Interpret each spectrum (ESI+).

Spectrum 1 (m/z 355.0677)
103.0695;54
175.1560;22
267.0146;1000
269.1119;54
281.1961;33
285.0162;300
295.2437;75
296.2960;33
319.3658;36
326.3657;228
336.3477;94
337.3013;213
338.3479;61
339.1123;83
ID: Reads as siloxane background ion. A better scan would help confirm this. tR 1515 s.

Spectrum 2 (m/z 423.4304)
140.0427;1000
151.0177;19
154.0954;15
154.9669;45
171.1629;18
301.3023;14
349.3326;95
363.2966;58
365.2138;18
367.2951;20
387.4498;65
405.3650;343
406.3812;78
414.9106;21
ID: Tentative composition C27H55N2O+. A better scan would help confirm this. Some main peaks are unassigned, so the spectrum may be mixed. tR 1603 s.

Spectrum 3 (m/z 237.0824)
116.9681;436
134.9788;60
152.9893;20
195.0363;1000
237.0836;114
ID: Probably not a sample metabolite as such: calcium adduct ion, CaC8H21O3S+. tR 1529 s.

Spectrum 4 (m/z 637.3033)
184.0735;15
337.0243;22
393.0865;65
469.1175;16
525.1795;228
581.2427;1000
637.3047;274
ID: Neutral losses: C4H8 to 581.2427. Ranked ion formulas (unconfirmed): C27H50NaO15+ (score 0.64, explains 100%). The first would be C27H50O15 as [M+Na]+. Assuming C27H50NaO15+: peaks explained: 581.2427 C23H42NaO15+, 525.1795 C19H34NaO15+, 393.0865 C11H21O15+. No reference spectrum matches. tR 1577 s.

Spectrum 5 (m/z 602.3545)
166.0225;204 [C4H5N3NaO3+]
219.1746;138 [C15H23O+ from *Cc1cc(C(C)(C)C)c(O)c(C(C)(C)C)c1]
241.1565;22 [C15H22NaO+]
320.2268;6
384.1896;199 [C19H27N3NaO4+]
602.3562;1000 [C34H49N3NaO5+ precursor]
ID: [M+Na]+ of C34H49N3O5, probably Cn1c(=O)n(Cc2cc(C(C)(C)C)c(O)c(C(C)(C)C)c2)c(=O)n(Cc2cc(C(C)(C)C)c(O)c(C(C)(C)C)c2)c1=O. Class: Benzene and substituted derivatives. tR 1550 s.
Structure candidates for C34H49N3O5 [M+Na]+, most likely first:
- Cn1c(=O)n(Cc2cc(C(C)(C)C)c(O)c(C(C)(C)C)c2)c(=O)n(Cc2cc(C(C)(C)C)c(O)c(C(C)(C)C)c2)c1=O 77%
- something else 23%

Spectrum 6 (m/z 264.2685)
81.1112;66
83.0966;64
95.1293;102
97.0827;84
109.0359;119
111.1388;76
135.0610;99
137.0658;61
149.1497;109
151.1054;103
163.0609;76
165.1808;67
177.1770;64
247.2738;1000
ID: Tentative composition C18H34N+. Another ion of the same compound would help confirm this. Some main peaks are unassigned, so the spectrum may be mixed. tR 1484 s.

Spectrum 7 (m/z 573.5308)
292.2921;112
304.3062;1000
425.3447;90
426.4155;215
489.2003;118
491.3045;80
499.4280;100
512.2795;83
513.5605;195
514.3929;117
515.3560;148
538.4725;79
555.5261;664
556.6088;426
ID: Tentative composition C35H70N2NaO2+. Another ion of the same compound would help confirm this. tR 1590 s.

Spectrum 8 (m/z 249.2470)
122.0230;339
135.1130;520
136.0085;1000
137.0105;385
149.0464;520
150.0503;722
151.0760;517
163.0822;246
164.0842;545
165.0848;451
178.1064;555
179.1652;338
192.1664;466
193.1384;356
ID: Formula: undetermined. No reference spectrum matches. tR 1498 s.

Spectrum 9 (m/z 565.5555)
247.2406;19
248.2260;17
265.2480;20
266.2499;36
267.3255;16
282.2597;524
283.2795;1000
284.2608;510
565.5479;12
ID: Tentative composition C36H71N2O2+. The selected precursor is its M+2 isotope peak. tR 1532 s.

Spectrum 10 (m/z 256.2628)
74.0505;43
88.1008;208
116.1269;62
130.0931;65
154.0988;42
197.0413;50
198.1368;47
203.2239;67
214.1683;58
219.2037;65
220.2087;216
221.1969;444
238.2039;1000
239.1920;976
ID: Tentative composition C16H34NO+. Some main peaks are unassigned, so the spectrum may be mixed. tR 1586 s.

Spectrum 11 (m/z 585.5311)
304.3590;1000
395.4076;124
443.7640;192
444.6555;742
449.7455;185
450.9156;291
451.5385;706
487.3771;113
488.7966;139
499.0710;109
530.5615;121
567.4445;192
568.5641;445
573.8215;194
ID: Composition C36H70N2NaO2+; not identified further. Another ion of the same compound would help confirm this. Some main peaks are unassigned, so the spectrum may be mixed. tR 1532 s.

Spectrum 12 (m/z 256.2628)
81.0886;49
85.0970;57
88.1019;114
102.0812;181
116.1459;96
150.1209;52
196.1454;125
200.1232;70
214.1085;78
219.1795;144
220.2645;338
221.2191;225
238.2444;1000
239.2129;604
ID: Tentative composition C16H34NO+. Some main peaks are unassigned, so the spectrum may be mixed. tR 1523 s.

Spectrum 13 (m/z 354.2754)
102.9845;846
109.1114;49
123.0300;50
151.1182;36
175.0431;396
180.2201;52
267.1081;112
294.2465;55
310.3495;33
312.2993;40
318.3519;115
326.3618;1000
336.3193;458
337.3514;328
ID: Tentative composition C22H37NNaO+. Another ion of the same compound would help confirm this. Some main peaks are unassigned, so the spectrum may be mixed. tR 1566 s.

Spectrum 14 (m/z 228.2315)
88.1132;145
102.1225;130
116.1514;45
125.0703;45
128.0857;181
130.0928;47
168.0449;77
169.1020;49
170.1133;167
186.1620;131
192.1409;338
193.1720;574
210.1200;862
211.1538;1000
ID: Tentative composition C14H30NO+. Some main peaks are unassigned, so the spectrum may be mixed. tR 1539 s.

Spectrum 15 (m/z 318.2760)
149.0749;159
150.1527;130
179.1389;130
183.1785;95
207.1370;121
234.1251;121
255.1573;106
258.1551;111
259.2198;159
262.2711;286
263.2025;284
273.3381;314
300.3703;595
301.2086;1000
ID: Composition C19H37NNaO+; not identified further. Another ion of the same compound would help confirm this. Some main peaks are unassigned, so the spectrum may be mixed. tR 1569 s.

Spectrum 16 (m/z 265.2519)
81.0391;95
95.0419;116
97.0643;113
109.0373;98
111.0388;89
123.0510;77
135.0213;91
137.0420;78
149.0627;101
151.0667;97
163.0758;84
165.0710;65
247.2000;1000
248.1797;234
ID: Composition C18H33O+; not identified further. A better scan would help confirm this. Some main peaks are unassigned, so the spectrum may be mixed. tR 1526 s.

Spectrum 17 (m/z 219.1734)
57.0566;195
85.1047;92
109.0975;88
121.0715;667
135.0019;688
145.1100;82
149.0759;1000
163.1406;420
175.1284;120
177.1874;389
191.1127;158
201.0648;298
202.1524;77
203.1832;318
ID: Tentative composition C15H23O+. A better scan would help confirm this. Some main peaks are unassigned, so the spectrum may be mixed. tR 1552 s.

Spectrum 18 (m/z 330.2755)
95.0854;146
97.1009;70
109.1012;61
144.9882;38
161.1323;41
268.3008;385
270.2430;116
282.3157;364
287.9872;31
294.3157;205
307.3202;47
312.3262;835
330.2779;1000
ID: Composition C20H37NNaO+; not identified further. Another ion of the same compound would help confirm this. tR 1555 s.

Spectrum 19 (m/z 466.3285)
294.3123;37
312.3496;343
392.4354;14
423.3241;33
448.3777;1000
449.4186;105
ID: Tentative composition C23H49NO6P+. A better scan would help confirm this. Some main peaks are unassigned, so the spectrum may be mixed. tR 1573 s.

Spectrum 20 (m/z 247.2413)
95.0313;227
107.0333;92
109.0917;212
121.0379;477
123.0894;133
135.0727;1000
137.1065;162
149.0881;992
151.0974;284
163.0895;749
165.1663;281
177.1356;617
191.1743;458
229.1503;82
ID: Composition C18H31+; not identified further. A better scan would help confirm this. Some main peaks are unassigned, so the spectrum may be mixed. tR 1597 s.

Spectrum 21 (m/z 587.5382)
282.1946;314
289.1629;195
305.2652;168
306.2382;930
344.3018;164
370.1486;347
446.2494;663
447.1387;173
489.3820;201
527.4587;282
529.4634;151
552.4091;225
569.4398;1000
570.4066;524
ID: Tentative composition C39H71O3+. Another ion of the same compound would help confirm this. tR 1479 s.

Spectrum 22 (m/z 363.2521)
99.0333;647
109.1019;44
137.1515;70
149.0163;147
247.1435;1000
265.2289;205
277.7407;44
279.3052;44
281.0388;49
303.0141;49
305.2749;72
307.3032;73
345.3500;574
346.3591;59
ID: Composition C22H35O4+; not identified further. A better scan would help confirm this. Some main peaks are unassigned, so the spectrum may be mixed. tR 1581 s.

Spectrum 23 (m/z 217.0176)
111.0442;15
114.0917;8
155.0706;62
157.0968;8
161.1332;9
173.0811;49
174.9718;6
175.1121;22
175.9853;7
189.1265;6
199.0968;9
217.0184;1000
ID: Neutral losses: C3H6 to 174.9718. Fragments with one fitting formula: 111.0442 C6H7O2+. Formula: undetermined. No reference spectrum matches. tR 1575 s.

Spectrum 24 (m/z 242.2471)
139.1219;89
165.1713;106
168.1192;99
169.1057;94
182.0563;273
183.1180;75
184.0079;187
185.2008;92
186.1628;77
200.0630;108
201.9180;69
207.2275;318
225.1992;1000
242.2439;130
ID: Tentative composition C15H32NO+. A better scan would help confirm this. Some main peaks are unassigned, so the spectrum may be mixed. tR 1571 s.

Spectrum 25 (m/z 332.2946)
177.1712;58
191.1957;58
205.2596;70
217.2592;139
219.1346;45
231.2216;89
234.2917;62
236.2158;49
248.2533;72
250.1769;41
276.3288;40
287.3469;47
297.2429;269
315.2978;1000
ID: Tentative composition C22H38NO+. A better scan would help confirm this. Some main peaks are unassigned, so the spectrum may be mixed. tR 1572 s.

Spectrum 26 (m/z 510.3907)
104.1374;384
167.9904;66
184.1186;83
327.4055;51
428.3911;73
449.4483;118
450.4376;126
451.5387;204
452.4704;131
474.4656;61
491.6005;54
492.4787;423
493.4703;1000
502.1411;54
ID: Tentative composition C26H57NO6P+. tR 1563 s.

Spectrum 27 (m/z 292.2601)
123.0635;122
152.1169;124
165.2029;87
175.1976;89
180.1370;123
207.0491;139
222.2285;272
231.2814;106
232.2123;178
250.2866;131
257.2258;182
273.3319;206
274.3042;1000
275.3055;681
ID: Tentative composition C17H35NNaO+. Another ion of the same compound would help confirm this. Some main peaks are unassigned, so the spectrum may be mixed. tR 1520 s.

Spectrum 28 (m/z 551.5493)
247.2276;23
248.3130;17
265.2332;33
266.2548;30
270.2883;520
271.2867;498
282.2939;924
283.2636;1000 [C18H35O2+]
284.2940;10
534.4940;24
535.5518;14
ID: Composition C35H71N2O2+; not identified further. A better scan would help confirm this. tR 1511 s.

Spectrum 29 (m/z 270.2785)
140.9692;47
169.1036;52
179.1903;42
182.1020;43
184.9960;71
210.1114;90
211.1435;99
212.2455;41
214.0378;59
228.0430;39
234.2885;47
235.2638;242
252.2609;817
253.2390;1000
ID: Tentative composition C17H36NO+. tR 1485 s.

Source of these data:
Organism or sample type: Homo sapiens
MS platform: LTQ Orbitrap Velos
Study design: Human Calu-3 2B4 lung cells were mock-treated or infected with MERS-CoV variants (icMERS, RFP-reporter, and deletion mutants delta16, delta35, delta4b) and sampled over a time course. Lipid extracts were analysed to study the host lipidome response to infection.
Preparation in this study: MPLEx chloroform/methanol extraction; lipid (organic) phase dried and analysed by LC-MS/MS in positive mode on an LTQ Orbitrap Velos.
Sample metadata: material: Calu-3 2B4 cells; method: lipidomics, positive mode; time: 12 hours; treatment: MERS-CoV delta16 mutant infection
Title: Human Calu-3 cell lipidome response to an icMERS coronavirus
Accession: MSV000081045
